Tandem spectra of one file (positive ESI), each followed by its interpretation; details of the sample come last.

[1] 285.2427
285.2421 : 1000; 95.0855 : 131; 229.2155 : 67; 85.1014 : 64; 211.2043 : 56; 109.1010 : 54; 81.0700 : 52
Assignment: A weak lead: MG 14:0, C17H34O4, [M+H-H2O]+. (p = 0.66). It comes off at 14.1 min.
Assigned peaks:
285.2421 C17H33O3+ (precursor)
229.2155 C14H29O2+ loss of C3H4O
109.1010 C8H13+
95.0855 C7H11+
85.1014 C6H13+
81.0700 C6H9+

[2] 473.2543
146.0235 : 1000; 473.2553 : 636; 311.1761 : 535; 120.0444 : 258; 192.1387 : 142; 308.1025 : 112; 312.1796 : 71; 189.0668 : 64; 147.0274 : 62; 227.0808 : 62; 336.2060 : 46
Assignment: Ion formula probably C28H33N4O3+. (p = 0.65). It comes off at 12.8 min.
Assigned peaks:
473.2553 C28H33N4O3+ (precursor)
336.2060 C21H26N3O+
311.1761 C19H23N2O2+
308.1025 C17H14N3O3+
227.0808 C13H11N2O2+
192.1387 C12H18NO+
120.0444 C7H6NO+

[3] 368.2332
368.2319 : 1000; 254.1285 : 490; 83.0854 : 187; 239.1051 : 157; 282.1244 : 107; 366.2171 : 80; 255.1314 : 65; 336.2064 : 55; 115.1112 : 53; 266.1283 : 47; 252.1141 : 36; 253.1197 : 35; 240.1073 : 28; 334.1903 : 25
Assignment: Ion C22H30N3O2+, likely [M+H]+ of C22H29N3O2; structure open. (p = 0.83). It comes off at 11.5 min.
Assigned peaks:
368.2319 C22H30N3O2+ (precursor)
336.2064 C21H26N3O+ loss of CH4O
334.1903 C21H24N3O+ loss of CH6O
282.1244 C16H16N3O2+ loss of C6H14
266.1283 C16H16N3O+
254.1285 C15H16N3O+
239.1051 C14H13N3O+•
115.1112 C7H15O+
83.0854 C6H11+

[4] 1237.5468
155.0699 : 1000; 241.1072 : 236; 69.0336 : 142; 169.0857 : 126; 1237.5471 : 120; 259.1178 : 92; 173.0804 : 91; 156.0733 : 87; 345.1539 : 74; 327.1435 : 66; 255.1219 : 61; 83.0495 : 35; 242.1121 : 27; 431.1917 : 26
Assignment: Small ions: 155.0699 C8H11O3+, 69.0336 C4H5O+. It comes off at 14.0 min.

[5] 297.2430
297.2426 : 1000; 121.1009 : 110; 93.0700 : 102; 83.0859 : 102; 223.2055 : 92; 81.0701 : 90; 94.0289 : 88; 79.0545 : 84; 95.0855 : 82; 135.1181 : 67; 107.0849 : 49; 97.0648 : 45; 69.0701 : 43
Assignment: A weak lead: MG 15:1, C18H34O4, [M+H-H2O]+. (p = 0.53). It comes off at 13.8 min.
Assigned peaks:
297.2426 C18H33O3+ (precursor)
223.2055 C15H27O+ loss of C3H6O2
121.1009 C9H13+
107.0849 C8H11+
97.0648 C6H9O+
95.0855 C7H11+
93.0700 C7H9+
83.0859 C6H11+
81.0701 C6H9+
79.0545 C6H7+
69.0701 C5H9+

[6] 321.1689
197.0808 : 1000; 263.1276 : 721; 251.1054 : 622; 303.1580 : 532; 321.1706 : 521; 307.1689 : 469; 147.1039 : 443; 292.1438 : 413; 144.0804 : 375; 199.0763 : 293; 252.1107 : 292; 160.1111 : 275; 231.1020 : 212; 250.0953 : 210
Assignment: Ion formula probably C18H25O5+. It comes off at 10.6 min.

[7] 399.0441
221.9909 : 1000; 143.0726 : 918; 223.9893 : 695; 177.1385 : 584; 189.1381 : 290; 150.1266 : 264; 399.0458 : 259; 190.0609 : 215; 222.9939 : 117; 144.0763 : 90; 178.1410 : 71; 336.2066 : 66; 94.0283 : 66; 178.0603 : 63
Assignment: Formula candidates: C16H17Cl2N4O2S+ (79% of fragment height). Top candidate: [M+H]+ of C16H16Cl2N4O2S. If C16H17Cl2N4O2S+: fragments: 221.9909 C8H10Cl2NS+, 190.0609 C9H8N3O2+, 189.1381 C12H17N2+, 178.0603 C8H8N3O2+, 94.0283 C5H4NO+. It comes off at 10.8 min.

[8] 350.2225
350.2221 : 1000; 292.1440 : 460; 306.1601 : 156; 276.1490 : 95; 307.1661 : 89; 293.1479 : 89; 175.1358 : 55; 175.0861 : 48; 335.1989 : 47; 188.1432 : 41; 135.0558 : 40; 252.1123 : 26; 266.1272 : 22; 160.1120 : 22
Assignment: Tentatively CCc1[nH]c(C=C2N=C(c3ccc[nH]3)C=C2OC)c2c1CCCC2CC or a related isomer (C22H27N3O, [M+H]+). Likely class: Pyrroles. (p = 0.51). It comes off at 12.5 min.
Candidates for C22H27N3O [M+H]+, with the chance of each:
CCc1[nH]c(C=C2N=C(c3ccc[nH]3)C=C2OC)c2c1CCCC2CC, p=0.12
COC1=CC(c2ccc[nH]2)=NC1=Cc1[nH]c(C)c2c1C(C(C)C)CCC2 (in silico), p=0.07
none of these, p=0.81
Assigned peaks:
350.2221 C22H28N3O+ (precursor)
335.1989 C21H25N3O+•
306.1601 C19H20N3O+ loss of C3H8
292.1440 C18H18N3O+ loss of C4H10
276.1490 C18H18N3+ loss of C4H10O
252.1123 C15H14N3O+ loss of C7H14
188.1432 C13H18N+
175.1358 C12H17N+•
175.0861 C10H11N2O+
160.1120 C11H14N+
135.0558 C7H7N2O+

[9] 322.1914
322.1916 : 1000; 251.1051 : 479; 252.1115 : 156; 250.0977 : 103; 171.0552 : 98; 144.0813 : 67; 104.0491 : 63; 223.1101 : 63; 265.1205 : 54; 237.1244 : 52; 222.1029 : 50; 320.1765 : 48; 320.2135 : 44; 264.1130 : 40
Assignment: Ion formula probably C20H24N3O+. (p = 0.81). It comes off at 10.1 min.
Assigned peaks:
322.1916 C20H24N3O+ (precursor)
265.1205 C16H15N3O+•
264.1130 C16H14N3O+ loss of C4H10
251.1051 C15H13N3O+•
250.0977 C15H12N3O+ loss of C5H12
223.1101 C14H13N3+•
222.1029 C14H12N3+
171.0552 C10H7N2O+
144.0813 C10H10N+
104.0491 C7H6N+

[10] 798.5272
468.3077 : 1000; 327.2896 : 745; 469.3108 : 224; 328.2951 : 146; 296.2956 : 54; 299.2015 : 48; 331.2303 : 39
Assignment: Ion C43H77NO10P+, likely [M+H]+ of C43H76NO10P; structure open. (p = 0.72). It comes off at 13.3 min.
Assigned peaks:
468.3077 C22H47NO7P+
327.2896 C20H39O3+
296.2956 C19H38NO+

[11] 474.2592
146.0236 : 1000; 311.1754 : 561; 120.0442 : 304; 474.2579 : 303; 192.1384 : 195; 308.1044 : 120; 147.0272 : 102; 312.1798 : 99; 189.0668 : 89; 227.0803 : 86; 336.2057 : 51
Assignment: Ion formula probably C25H36N3O6+. (p = 0.59). It comes off at 13.0 min.
Candidates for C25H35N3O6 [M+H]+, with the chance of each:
COC1CCC2CCN(C)C(=O)C(C)C(OC)CN(C)C(=O)c3cccc(C#N)c3OCC1O2, p=0.17
COC1CCC2CCOc3c(C#N)cccc3C(=O)N(C)CC(OC)C(C)C(=O)N(C)CC1O2, p=0.07
COC1CCC2CCN(C)C(=O)C(C)C(OC)CN(C)C(=O)c3cc(C#N)ccc3OCC1O2, p=0.07
COC1CCC2CCOc3ccc(C#N)cc3C(=O)N(C)CC(OC)C(C)C(=O)N(C)CC1O2, p=0.06
none of these, p=0.63
Assigned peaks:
474.2579 C25H36N3O6+ (precursor)
336.2057 C21H26N3O+
311.1754 C19H23N2O2+
192.1384 C12H18NO+
120.0442 C7H6NO+

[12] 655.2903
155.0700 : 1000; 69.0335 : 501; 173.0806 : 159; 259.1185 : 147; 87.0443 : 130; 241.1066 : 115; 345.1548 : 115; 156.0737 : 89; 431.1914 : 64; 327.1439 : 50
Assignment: Small ions: 155.0700 C8H11O3+, 87.0443 C4H7O2+, 69.0335 C4H5O+. It comes off at 14.1 min.

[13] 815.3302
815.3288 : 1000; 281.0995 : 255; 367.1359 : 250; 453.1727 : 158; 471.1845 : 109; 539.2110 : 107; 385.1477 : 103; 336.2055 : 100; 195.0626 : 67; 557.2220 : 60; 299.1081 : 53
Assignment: Likely CC(O)CC(=O)OC(C)CC(=O)OC(C)CC(=O)OC(C)CC(=O)OC(C)CC(=O)OC(C)CC(=O)OC(C)CC(=O)OC(C)CC(=O)OC(C)CC(=O)O (C36H56O19, [M+Na]+). (p = 0.78). It comes off at 11.5 min.
Candidates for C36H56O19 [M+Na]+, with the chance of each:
CC(O)CC(=O)OC(C)CC(=O)OC(C)CC(=O)OC(C)CC(=O)OC(C)CC(=O)OC(C)CC(=O)OC(C)CC(=O)OC(C)CC(=O)OC(C)CC(=O)O, p=0.78
none of these, p=0.22
Assigned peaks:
815.3288 C36H56NaO19+ (precursor)
453.1727 C20H30NaO10+
385.1477 C16H26NaO9+
367.1359 C16H24NaO8+
336.2055 C21H29NaO2+•
281.0995 C12H18NaO6+
195.0626 C8H12NaO4+

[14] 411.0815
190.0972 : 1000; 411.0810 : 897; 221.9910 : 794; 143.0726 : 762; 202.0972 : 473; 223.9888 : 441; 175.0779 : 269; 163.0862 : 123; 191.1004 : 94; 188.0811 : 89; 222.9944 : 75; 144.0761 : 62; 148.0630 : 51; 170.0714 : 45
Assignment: Ion formula probably C20H20BrN4O+. (p = 0.66). It comes off at 10.0 min.
Assigned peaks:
411.0810 C20H20BrN4O+ (precursor)
221.9910 C10H9BrN+
202.0972 C11H12N3O+
190.0972 C10H12N3O+
188.0811 C10H10N3O+
170.0714 C10H8N3+
163.0862 C9H11N2O+
143.0726 C10H9N+•

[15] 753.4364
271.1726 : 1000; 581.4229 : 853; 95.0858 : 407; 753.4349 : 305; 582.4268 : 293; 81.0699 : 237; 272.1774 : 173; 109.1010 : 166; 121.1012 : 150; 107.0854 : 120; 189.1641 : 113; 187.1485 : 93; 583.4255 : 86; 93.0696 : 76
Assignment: Small ions: 121.1012 C9H13+, 109.1010 C8H13+, 107.0854 C8H11+, 95.0858 C7H11+, 93.0696 C7H9+, 81.0699 C6H9+. It comes off at 14.4 min.

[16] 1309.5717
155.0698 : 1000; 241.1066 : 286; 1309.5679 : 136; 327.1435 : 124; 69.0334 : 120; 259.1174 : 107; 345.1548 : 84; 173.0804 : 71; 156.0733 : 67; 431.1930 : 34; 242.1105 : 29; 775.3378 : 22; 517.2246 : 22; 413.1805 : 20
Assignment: Ion formula probably C60H93O31+. (p = 0.62). It comes off at 14.1 min.
Candidates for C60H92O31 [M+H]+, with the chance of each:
CC(O)CC(=O)OC(C)CC(=O)OC(C)CC(=O)OC(C)CC(=O)OC(C)CC(=O)OC(C)CC(=O)OC(C)CC(=O)OC(C)CC(=O)OC(C)CC(=O)OC(C)CC(=O)OC(C)CC(=O)OC(C)CC(=O)OC(C)CC(=O)OC(C)CC(=O)OC(C)CC(=O)O (in silico), p=0.18
none of these, p=0.82
Assigned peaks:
1309.5679 C60H93O31+ (precursor)
345.1548 C16H25O8+
327.1435 C16H23O7+
259.1174 C12H19O6+
241.1066 C12H17O5+
173.0804 C8H13O4+
155.0698 C8H11O3+
69.0334 C4H5O+

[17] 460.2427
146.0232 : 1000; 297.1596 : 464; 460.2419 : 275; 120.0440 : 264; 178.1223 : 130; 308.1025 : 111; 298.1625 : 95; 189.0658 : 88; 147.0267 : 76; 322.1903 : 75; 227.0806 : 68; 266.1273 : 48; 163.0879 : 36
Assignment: Formula candidates: C20H40NNaO7P+ (94% of fragment height). Top candidate: [M+Na]+ of C20H40NO7P. If C20H40NNaO7P+: main product ions: 297.1596 C14H27NaO3P+, 227.0806 C9H17NaO3P+, 189.0658 C6H15NaO3P+, 178.1223 C11H16NO+, 120.0440 C7H6NO+. It comes off at 12.3 min.

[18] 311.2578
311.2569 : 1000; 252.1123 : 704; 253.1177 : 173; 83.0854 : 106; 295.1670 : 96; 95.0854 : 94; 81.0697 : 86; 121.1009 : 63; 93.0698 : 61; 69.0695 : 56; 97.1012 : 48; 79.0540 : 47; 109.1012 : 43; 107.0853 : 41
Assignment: Ion formula C19H35O3+; adduct and structure open. It comes off at 11.6 min.

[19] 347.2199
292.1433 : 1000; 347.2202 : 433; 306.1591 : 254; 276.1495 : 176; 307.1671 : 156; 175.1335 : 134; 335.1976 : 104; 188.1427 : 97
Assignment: Ion formula probably C19H32NaO4+. This ion alone may not settle the call. Much of the strong signal is not assigned to this ion. It comes off at 12.3 min.

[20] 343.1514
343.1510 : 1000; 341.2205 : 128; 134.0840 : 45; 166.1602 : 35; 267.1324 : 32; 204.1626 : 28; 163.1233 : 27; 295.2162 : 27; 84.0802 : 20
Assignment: Small ions: 163.1233 C10H15N2+, 84.0802 C5H10N+. It comes off at 10.7 min.

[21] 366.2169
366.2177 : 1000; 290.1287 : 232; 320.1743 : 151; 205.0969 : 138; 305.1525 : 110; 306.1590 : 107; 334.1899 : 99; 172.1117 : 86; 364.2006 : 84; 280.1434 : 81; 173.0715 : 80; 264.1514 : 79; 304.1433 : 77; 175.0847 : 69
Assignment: Ion formula probably C22H28N3O2+. (p = 0.55). It comes off at 10.4 min.
Assigned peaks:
366.2177 C22H28N3O2+ (precursor)
306.1590 C19H20N3O+ loss of C3H8O
305.1525 C21H21O2+ loss of CH7N3
304.1433 C19H18N3O+ loss of C3H10O
280.1434 C17H18N3O+ loss of C5H10O
264.1514 C19H20O+•
205.0969 C11H13N2O2+
173.0715 C10H9N2O+
172.1117 C12H14N+

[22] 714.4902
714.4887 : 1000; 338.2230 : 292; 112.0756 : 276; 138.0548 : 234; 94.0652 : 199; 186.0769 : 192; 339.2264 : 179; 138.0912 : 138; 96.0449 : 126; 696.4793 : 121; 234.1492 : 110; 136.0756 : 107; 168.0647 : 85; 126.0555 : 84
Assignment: Mass differences fit H2O to 696.4793. Small ions: 138.0912 C8H12NO+, 138.0548 C7H8NO2+, 136.0756 C8H10NO+, 112.0756 C6H10NO+, 96.0449 C5H6NO+, 94.0652 C6H8N+. It comes off at 13.3 min.

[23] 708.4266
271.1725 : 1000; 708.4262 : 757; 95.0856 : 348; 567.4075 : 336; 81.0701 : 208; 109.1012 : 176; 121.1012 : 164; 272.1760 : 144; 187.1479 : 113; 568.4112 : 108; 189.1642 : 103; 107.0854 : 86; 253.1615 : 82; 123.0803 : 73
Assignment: Mass differences fit C2H8NO4P to 567.4075. Small ions: 123.0803 C8H11O+, 121.1012 C9H13+, 109.1012 C8H13+, 107.0854 C8H11+, 95.0856 C7H11+, 81.0701 C6H9+. It comes off at 13.9 min.

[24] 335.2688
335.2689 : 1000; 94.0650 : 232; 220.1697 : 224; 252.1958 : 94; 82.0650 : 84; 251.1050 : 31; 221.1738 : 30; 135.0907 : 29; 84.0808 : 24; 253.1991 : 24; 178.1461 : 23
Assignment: Ion formula probably C20H35N2O2+. (p = 0.79). It comes off at 11.1 min.
Assigned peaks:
335.2689 C20H35N2O2+ (precursor)
252.1958 C15H26NO2+ loss of C5H9N
220.1697 C14H22NO+
135.0907 C8H11N2+
94.0650 C6H8N+
84.0808 C5H10N+
82.0650 C5H8N+

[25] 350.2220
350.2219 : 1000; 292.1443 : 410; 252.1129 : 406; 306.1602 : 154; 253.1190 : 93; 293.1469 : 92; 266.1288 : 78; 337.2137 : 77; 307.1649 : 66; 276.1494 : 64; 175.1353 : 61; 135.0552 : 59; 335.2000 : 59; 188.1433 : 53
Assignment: Tentatively CCc1[nH]c(C=C2N=C(c3ccc[nH]3)C=C2OC)c2c1CCCC2CC or a related isomer (C22H27N3O, [M+H]+). (p = 0.51). It comes off at 12.9 min.
Candidates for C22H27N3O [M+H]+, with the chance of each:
CCc1[nH]c(C=C2N=C(c3ccc[nH]3)C=C2OC)c2c1CCCC2CC, p=0.12
COC1=CC(c2ccc[nH]2)=NC1=Cc1[nH]c(C)c2c1C(C(C)C)CCC2 (in silico), p=0.07
none of these, p=0.81
Assigned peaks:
350.2219 C22H28N3O+ (precursor)
337.2137 C21H27N3O+•
335.2000 C21H25N3O+•
306.1602 C19H20N3O+ loss of C3H8
292.1443 C18H18N3O+ loss of C4H10
276.1494 C18H18N3+ loss of C4H10O
266.1288 C16H16N3O+ loss of C6H12
252.1129 C15H14N3O+ loss of C7H14
188.1433 C13H18N+
175.1353 C12H17N+•
135.0552 C7H7N2O+

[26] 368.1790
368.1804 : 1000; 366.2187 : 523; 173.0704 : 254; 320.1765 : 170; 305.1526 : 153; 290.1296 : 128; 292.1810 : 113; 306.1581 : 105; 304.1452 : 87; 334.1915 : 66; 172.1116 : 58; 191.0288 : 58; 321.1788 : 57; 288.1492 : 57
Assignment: Mass differences fit H2S to 334.1915, CH4S to 320.1765. Small ions: 172.1116 C12H14N+. It comes off at 10.5 min.

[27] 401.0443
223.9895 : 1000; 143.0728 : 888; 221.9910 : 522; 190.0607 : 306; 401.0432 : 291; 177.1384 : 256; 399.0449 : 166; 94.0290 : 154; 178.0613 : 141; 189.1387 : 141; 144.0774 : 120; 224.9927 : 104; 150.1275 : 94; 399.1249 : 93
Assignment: Small ions: 150.1275 C10H16N+, 94.0290 C5H4NO+. It comes off at 10.8 min.

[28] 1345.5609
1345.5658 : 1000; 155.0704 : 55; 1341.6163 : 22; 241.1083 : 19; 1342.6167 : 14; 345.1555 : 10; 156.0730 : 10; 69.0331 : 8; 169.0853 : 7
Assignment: Small ions: 155.0704 C8H11O3+, 69.0331 C4H5O+. It comes off at 14.4 min.

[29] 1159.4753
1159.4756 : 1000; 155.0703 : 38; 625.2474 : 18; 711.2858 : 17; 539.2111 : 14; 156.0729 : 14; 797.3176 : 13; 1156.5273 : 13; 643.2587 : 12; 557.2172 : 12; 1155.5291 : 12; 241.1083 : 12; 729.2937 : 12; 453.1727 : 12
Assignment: Small ions: 155.0703 C8H11O3+. It comes off at 13.4 min.

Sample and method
Species: Pseudoalteromonas
Acquired on: impact II
Study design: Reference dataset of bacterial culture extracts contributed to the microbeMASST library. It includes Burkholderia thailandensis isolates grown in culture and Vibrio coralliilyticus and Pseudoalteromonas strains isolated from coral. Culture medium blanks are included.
Run details: extract: dried (lyophilized) material; material: bacterial culture from coral isolate
MassIVE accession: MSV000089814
